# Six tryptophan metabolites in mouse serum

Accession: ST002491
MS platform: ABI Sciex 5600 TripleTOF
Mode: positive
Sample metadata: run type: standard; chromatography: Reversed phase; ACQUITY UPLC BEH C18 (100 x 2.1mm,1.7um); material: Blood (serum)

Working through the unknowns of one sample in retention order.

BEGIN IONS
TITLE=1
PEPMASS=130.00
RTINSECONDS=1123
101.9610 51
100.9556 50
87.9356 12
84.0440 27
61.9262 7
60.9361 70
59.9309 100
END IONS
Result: Reads as inorganic or metal-containing ion.

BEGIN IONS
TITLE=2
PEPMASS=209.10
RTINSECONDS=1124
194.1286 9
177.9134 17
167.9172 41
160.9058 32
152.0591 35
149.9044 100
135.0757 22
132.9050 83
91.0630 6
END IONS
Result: Reads as inorganic or metal-containing ion.

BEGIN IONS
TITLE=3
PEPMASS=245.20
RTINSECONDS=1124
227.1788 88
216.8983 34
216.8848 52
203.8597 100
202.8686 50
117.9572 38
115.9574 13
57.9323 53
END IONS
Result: Reads as inorganic or metal-containing ion. This scan alone may not settle the call.
